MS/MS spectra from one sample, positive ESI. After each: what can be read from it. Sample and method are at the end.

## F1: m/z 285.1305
high (above 30% of base peak):
147.0423 [C9H7O2+ loss of C5H14O4]; 165.0539 [C9H9O3+ loss of C5H12O3]
mid (5-30%):
91.0511; 105.0321 [C7H5O+ loss of C7H16O5]; 108.0478; 121.0613; 130.0651; 131.0862 [C10H11+ loss of C4H10O6]; 137.0614; 139.0727; 153.0526; 155.0355; 166.0564; 186.1034; 193.0535; 196.1180; 197.1298; 207.1023 [C12H15O3+ loss of C2H6O3]
Annotation: Tentative composition C14H21O6+. It comes off at 4.2 min.

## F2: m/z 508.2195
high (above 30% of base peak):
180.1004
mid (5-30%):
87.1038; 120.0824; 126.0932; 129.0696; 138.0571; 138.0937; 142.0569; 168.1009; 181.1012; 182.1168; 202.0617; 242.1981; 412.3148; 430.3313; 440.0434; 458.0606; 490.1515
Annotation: Fragments with one fitting formula: 129.0696 C10H9+. It comes off at 4.3 min.

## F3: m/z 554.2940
high (above 30% of base peak):
120.0798 [C8H10N+]; 165.0983 [C4H13N4O3+]; 180.1023 [C10H14NO2+]; 276.1337 [C14H18N3O3+]
mid (5-30%):
103.0552; 121.0855; 131.0474; 181.1012 [C14H13+]; 183.1337; 186.0868 [C7H12N3O3+]; 193.1176 [C7H17N2O4+]; 242.0804 [C14H12NO3+]; 259.1027 [C9H15N4O5+]; 273.1373 [C19H17N2+]; 279.1688 [C15H23N2O3+]; 289.1489 [C11H21N4O5+]; 522.0866; 540.0956
Annotation: Tentative composition C29H40N5O6+. It comes off at 4.3 min.

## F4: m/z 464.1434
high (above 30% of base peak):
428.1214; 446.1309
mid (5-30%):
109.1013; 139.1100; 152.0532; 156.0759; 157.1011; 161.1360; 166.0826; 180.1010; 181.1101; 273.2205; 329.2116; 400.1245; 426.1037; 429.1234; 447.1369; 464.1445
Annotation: Losses from the precursor: 2 H2O to 428.1214. Fragments with one fitting formula: 157.1011 C12H13+, 109.1013 C8H13+. Ranked ion formulas (unconfirmed): C25H23FN3O3S+ (86% of fragment height). It comes off at 4.3 min.

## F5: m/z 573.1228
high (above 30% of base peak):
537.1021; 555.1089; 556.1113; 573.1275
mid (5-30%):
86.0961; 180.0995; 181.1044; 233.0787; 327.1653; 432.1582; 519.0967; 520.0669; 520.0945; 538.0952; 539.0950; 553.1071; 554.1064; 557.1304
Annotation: Losses from the precursor: 2 H2O to 537.1021. Fragments with one fitting formula: 86.0961 C5H12N+. It comes off at 4.4 min.

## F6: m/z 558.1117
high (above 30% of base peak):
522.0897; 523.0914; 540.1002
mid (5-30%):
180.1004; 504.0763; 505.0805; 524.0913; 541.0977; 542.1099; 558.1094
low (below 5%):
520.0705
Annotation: Losses from the precursor: H2O to 540.1002, 2 H2O to 522.0897. It comes off at 4.4 min.

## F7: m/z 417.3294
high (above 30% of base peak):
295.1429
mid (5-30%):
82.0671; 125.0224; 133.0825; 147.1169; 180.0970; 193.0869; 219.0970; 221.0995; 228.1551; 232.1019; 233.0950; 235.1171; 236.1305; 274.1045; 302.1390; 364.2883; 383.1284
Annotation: Fragments with one fitting formula: 147.1169 C11H15+. It comes off at 4.4 min.

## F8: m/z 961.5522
high (above 30% of base peak):
375.2451; 445.2554 [C26H37O6+]; 481.2745
mid (5-30%):
180.0998; 315.2286 [C21H31O2+]; 327.1963 [C21H27O3+]; 339.2337 [C16H35O7+]; 369.1987; 376.2480; 387.2149 [C23H31O5+]; 405.2301; 409.2328 [C26H33O4+]; 427.2451 [C26H35O5+]; 428.2497; 446.2596; 463.2668 [C26H39O7+]; 481.0864; 482.2779
Annotation: Tentative composition C52H81O16+. It comes off at 4.5 min.

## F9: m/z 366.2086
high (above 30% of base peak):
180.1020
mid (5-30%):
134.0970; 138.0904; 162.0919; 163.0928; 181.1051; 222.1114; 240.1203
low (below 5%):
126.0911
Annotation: Fragments with one fitting formula: 134.0970 C9H12N+. Ranked ion formulas (unconfirmed): C16H32NO8+ (71% of fragment height). It comes off at 4.5 min.

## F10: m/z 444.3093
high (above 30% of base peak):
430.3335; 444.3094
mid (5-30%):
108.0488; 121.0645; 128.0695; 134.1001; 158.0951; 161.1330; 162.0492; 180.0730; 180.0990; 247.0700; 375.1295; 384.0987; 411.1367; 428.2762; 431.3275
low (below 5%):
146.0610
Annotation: Fragments with one fitting formula: 161.1330 C12H17+. It comes off at 4.5 min.

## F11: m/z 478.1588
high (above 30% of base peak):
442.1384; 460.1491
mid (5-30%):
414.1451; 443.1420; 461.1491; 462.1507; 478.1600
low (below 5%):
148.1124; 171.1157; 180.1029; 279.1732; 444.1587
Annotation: Losses from the precursor: H2O to 460.1491, 2 H2O to 442.1384. Ranked ion formulas (unconfirmed): C21H30NNaO8P+ (86% of fragment height). It comes off at 4.5 min.

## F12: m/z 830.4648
high (above 30% of base peak):
243.1324 [C11H19N2O4+]; 279.1322; 356.2177; 475.2534
mid (5-30%):
169.1325 [C9H17N2O+]; 180.1038; 225.1201; 280.1328; 328.2191 [C11H30N5O6+]; 357.2155 [C21H29N2O3+]; 430.3255; 431.3253 [C26H43N2O3+]; 453.2723; 476.2546; 477.2587; 552.3322
low (below 5%):
232.0621; 281.1328
Annotation: Tentative composition C41H64N7O11+. It comes off at 4.5 min.

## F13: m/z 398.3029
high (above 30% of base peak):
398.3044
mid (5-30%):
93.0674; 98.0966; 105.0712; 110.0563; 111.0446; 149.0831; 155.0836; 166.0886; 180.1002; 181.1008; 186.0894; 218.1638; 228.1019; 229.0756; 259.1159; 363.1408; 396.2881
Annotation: Tentative composition C26H40NO2+. It comes off at 4.6 min.

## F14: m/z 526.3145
high (above 30% of base peak):
159.1140; 199.1464 [C15H19+]; 200.1499; 213.1626 [C16H21+]; 218.0789 [C12H12NO3+]; 236.0898 [C12H14NO4+]; 237.0916; 337.2493; 490.2914; 491.2945
mid (5-30%):
105.0691 [C8H9+]; 149.1294; 171.1166 [C13H15+]; 220.0921; 229.1536; 295.2388 [C22H31+]; 319.2349; 338.2493 [C20H36NOS+ loss of C8H12O5]
Annotation: Tentative composition C28H48NO6S+. It comes off at 4.7 min.

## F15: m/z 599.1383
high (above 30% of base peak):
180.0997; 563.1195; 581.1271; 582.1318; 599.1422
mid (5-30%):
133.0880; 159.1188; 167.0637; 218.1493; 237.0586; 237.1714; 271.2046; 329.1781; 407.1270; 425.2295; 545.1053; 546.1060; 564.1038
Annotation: Losses from the precursor: H2O to 581.1271, H2O + NH3 to 564.1038, 2 H2O to 563.1195, 3 H2O to 545.1053. It comes off at 4.7 min.

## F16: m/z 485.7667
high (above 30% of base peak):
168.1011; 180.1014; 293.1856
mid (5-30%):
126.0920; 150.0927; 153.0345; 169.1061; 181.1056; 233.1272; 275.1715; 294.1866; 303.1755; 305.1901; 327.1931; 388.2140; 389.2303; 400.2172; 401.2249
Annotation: Fragments with one fitting formula: 126.0920 C7H12NO+. It comes off at 4.9 min.

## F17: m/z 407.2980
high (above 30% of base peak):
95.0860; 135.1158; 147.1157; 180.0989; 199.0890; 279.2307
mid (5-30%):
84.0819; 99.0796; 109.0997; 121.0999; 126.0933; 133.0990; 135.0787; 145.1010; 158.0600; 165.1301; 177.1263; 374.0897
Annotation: Fragments with one fitting formula: 145.1010 C11H13+, 95.0860 C7H11+. It comes off at 4.9 min.

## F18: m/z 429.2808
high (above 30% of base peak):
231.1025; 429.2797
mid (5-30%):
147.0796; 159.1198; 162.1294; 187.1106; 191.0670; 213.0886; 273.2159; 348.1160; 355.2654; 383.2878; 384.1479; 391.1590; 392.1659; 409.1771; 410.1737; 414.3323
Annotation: Unknown. It comes off at 4.9 min.

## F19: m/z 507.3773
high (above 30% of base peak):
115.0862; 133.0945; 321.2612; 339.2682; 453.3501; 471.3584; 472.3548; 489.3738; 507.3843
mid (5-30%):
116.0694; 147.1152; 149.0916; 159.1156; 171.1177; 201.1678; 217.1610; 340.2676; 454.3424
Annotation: Losses from the precursor: 2 H2O to 471.3584. Fragments with one fitting formula: 116.0694 C5H10NO2+, 115.0862 C5H11N2O+. It comes off at 5.0 min.

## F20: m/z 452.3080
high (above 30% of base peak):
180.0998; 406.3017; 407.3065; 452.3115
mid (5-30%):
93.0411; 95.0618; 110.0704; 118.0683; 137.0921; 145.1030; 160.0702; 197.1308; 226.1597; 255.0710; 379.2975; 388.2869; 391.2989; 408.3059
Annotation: Losses from the precursor: CH2O2 to 406.3017. It comes off at 5.0 min.

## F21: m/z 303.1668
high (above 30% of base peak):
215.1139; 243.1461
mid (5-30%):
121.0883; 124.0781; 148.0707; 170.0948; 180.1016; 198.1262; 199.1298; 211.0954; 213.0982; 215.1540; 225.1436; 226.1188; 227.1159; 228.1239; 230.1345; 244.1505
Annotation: Tentative composition C17H23N2O3+. A better scan would help confirm this. Much of the strong signal is not assigned to this ion. It comes off at 5.1 min.

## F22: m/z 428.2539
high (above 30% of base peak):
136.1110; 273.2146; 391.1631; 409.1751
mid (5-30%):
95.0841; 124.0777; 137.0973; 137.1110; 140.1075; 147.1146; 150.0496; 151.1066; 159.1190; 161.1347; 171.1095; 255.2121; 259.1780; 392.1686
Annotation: Fragments with one fitting formula: 151.1066 C5H15N2O3+, 140.1075 C8H14NO+, 136.1110 C9H14N+. It comes off at 5.1 min.

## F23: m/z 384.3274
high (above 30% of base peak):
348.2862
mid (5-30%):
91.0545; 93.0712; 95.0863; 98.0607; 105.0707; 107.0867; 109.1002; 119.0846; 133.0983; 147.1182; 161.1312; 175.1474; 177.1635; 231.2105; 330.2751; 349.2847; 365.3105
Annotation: Fragments with one fitting formula: 119.0846 C9H11+, 105.0707 C8H9+, 98.0607 C5H8NO+, 95.0863 C7H11+, 91.0545 C7H7+. Often a marker: 91.0545 (benzyl or tropylium); isomers are possible. It comes off at 5.1 min.

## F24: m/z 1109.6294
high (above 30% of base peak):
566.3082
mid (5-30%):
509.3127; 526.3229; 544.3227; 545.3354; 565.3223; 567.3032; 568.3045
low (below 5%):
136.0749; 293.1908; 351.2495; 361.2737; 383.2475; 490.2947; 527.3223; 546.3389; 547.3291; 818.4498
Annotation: Tentative composition C62H90N2NaO14+. This ion alone may not settle the call. Much of the strong signal is not assigned to this ion. It comes off at 5.2 min.

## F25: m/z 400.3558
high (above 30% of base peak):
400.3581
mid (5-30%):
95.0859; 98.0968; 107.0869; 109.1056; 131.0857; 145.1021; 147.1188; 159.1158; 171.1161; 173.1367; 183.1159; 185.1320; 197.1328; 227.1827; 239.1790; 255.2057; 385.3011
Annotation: Tentative composition C27H46NO+. It comes off at 5.3 min.

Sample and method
Instrument: Orbitrap Fusion
Run type: blank
Dataset: UC Severity Multiomics MSV000082094
